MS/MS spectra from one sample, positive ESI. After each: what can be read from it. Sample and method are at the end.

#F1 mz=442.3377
{"mz_values": [81.070,87.044,89.060,97.065,99.044,99.081,100.047,109.065,115.076,117.055,117.091,123.080,133.086,175.133,177.112,183.102,233.175,287.129,301.144,315.160,329.139,329.175,343.191,347.149,357.171,361.165,361.202,365.160,375.144,375.182,379.176,389.197,393.150,407.170,407.208,425.310], "intensity_values": [7,8,45,4,100,10,4,5,7,6,34,6,27,14,7,5,5,4,4,4,5,5,4,6,4,6,4,4,6,6,5,7,7,10,9,4], "ann": ["C6H9+","C4H7O2+","C4H9O2+","C6H9O+","C5H7O2+","C6H11O+","","C7H9O+","C6H11O2+","C5H9O3+","C6H13O2+","C8H11O+","C6H13O3+","C9H19O3+","C8H17O4+","C10H15O3+","C12H25O4+","","","","","","","","","","","","","","","","","","","C21H45O8+"]}
[M+NH4]+ of C21H44O8; a weak lead is PPG (7), CC(O)COC(C)COC(C)COC(C)COC(C)COC(C)COC(C)CO or something close to it. (p = 0.56). RT 7.2 min.
Structure candidates for C21H44O8 [M+NH4]+, most likely first: PPG (7), CC(O)COC(C)COC(C)COC(C)COC(C)COC(C)COC(C)CO, p=8% | OCCCOCCCOCCCOCCCOCCCOCCCOCCCO, p=3% | not listed, p=89%

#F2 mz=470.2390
{"mz_values": [95.049,99.044,107.086,109.065,119.086,121.065,121.101,123.081,133.101,135.080,269.119,283.133,297.113,301.144,311.165,329.139,339.123,343.154,357.133,357.171,371.148,371.187,375.143,375.182,385.166,389.159,389.197,403.137,403.182,407.164,417.154,417.200,421.148,421.197,435.157,453.175], "intensity_values": [17,18,21,22,20,17,19,19,17,20,17,17,19,17,16,24,24,20,40,24,19,26,27,24,21,26,24,19,25,16,43,25,18,19,100,18], "ann": ["C6H7O+","C5H7O2+","C8H11+","C7H9O+","C9H11+","C8H9O+","C9H13+","C8H11O+","C10H13+","C9H11O+","","","","","C20H23O3+","","C20H19O5+","C20H23O5+","C20H21O6+","C21H25O5+","C21H23O6+","C22H27O5+","C20H23O7+","C21H27O6+","C22H25O6+","C21H25O7+","C22H29O6+","","","","","C19H31NO9+•","","","",""]}
Ion formula C23H36NO9+; adduct and structure open. (p = 0.97). RT 7.0 min.

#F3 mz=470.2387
{"mz_values": [89.060,95.086,99.044,107.086,119.086,123.081,127.075,133.086,149.096,161.096,283.134,311.165,315.124,325.145,329.140,339.160,343.155,357.133,357.172,361.166,371.187,375.145,375.183,385.167,389.160,389.198,399.180,403.130,403.182,407.164,417.193,421.140,421.199,435.163,435.212,453.174], "intensity_values": [81,44,50,50,46,44,61,45,43,43,44,45,41,51,44,41,52,50,62,41,70,62,44,52,58,65,49,49,48,50,90,50,41,84,100,45], "ann": ["C4H9O2+","C7H11+","C5H7O2+","C8H11+","C9H11+","C8H11O+","C7H11O2+","C6H13O3+","C10H13O+","C11H13O+","","C20H23O3+","","C20H21O4+","","C21H23O4+","C20H23O5+","C20H21O6+","","C20H25O6+","C22H27O5+","C20H23O7+","","","C21H25O7+","C22H29O6+","C23H27O6+","","","","","","","","",""]}
Likely formula C23H32O9 ([M+NH4]+, ion C23H36NO9+). (p = 0.94). RT 6.8 min.

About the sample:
Source given for the study: environmental samples
MS platform: Q Exactive
Study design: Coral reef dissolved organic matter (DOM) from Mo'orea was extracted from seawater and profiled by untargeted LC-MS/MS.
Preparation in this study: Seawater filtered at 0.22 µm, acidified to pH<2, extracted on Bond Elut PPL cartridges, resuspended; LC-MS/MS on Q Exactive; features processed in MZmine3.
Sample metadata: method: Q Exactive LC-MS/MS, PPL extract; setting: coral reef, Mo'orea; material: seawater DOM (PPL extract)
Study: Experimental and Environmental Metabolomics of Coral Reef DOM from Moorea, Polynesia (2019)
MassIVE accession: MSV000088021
